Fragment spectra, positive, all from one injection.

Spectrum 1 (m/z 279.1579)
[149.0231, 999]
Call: C16H23O4+; most likely C16H22O4 as [M+H]+. No structure assigned. Class: Benzene and substituted derivatives. tR 983 s.
Possible structures for C16H22O4 [M+H]+ (probability): Dibutyl phthalate, CCCCOC(=O)c1ccccc1C(=O)OCCCC (27%) | Diisobutyl phthalate, CC(C)COC(=O)c1ccccc1C(=O)OCC(C)C (8%) | Octyl hydrogen phthalate, CCCCCCCCOC(=O)c1ccccc1C(=O)O (6%) | something else (59%)

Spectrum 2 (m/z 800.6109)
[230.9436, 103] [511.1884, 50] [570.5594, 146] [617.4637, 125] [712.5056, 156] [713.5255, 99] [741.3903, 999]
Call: Ion formula probably C45H87NO8P+. This scan alone may not settle the call. Much of the strong signal is not assigned to this ion. tR 948 s.

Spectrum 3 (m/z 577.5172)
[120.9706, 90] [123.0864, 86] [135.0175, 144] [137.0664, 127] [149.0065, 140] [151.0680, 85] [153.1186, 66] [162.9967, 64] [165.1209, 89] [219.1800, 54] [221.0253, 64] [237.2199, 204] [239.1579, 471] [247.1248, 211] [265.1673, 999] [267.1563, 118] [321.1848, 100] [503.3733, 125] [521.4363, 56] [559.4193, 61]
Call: Composition C37H69O4+; not identified further. This scan alone may not settle the call. tR 998 s.

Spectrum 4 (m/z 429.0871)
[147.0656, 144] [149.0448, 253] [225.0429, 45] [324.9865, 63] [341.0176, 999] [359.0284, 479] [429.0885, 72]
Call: Likely siloxane background ion. tR 960 s.

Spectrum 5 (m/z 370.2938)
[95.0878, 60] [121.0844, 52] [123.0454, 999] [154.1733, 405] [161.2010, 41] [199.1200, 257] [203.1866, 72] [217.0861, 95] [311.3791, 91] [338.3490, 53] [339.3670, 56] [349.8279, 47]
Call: Ion formula probably C21H40NO4+. This scan alone may not settle the call. tR 942 s.

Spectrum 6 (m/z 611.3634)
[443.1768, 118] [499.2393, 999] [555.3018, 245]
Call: Neutral losses: C4H8 to 555.3018. Fragment formulas: 555.3018 C36H44O3P+, 499.2393 C32H36O3P+, 443.1768 C28H28O3P+. Ion formula probably C40H52O3P+. Class: Benzene and substituted derivatives. tR 967 s.
Possible structures for C40H51O3P [M+H]+ (probability): CC(C)(C)c1ccc(OP(Oc2ccc(-c3ccccc3)cc2)Oc2ccc(C(C)(C)C)cc2C(C)(C)C)c(C(C)(C)C)c1 (in silico) (10%) | something else (90%)

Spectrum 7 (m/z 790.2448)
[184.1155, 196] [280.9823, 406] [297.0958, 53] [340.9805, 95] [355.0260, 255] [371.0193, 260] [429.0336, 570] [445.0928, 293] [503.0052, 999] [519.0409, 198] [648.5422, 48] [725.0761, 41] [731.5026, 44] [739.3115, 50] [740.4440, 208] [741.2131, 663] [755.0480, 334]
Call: Likely siloxane background ion. This scan alone may not settle the call. tR 1012 s.

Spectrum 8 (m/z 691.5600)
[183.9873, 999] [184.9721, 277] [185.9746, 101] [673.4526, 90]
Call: Likely inorganic or metal-containing ion. tR 1012 s.

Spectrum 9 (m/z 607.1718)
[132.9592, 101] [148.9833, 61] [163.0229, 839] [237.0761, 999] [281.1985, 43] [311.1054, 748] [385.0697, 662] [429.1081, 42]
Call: Ranked ion formulas (unconfirmed): C31H31N2O9S+ (95% of fragment height). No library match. tR 979 s.

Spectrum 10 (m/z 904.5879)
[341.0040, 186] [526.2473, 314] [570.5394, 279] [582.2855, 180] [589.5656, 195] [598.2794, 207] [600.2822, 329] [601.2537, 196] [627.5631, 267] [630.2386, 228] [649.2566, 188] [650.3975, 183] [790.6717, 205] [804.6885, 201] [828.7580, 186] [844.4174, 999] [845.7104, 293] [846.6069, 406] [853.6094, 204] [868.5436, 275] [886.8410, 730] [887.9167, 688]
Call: Assigned ions: 589.5656 C36H78O3P+, 341.0040 C13H10O9P+. Ion formula probably C47H87NO13P+. tR 1002 s.

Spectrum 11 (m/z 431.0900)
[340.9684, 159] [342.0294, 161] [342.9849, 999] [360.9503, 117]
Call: Likely inorganic or metal-containing ion. This scan alone may not settle the call. tR 968 s.

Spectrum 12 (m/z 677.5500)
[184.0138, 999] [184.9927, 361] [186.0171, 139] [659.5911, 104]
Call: Likely inorganic or metal-containing ion. This scan alone may not settle the call. tR 947 s.

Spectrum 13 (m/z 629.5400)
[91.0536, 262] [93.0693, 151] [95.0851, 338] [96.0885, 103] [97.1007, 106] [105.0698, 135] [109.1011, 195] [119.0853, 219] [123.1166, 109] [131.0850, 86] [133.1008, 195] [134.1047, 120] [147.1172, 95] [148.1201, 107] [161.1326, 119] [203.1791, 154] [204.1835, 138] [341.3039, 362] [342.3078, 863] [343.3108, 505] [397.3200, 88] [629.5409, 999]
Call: Ion formula probably C41H71O4+. The selected precursor is its M+2 isotope peak. tR 1015 s.

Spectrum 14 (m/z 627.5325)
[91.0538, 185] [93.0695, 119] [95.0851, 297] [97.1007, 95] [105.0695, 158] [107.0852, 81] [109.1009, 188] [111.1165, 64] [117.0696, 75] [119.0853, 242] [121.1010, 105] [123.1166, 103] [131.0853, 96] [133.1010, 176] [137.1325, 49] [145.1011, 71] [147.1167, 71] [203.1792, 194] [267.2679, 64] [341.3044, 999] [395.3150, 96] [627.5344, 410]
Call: Peaks explained: 341.3044 C21H41O3+, 119.0853 C9H11+, 95.0851 C7H11+. Ion formula probably C41H71O4+. tR 1017 s.

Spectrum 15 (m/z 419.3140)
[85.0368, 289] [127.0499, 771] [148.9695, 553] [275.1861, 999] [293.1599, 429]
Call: Composition C26H43O4+; not identified further. This scan alone may not settle the call. Much of the strong signal is not assigned to this ion. tR 983 s.

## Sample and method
Organism: Homo sapiens
Mass spectrometer: LTQ Velos ETD
This injection: clinical group: undiagnosed disease network participant (proband or relative); material: blood plasma; method: LC-MS/MS lipidomics positive mode
Dataset: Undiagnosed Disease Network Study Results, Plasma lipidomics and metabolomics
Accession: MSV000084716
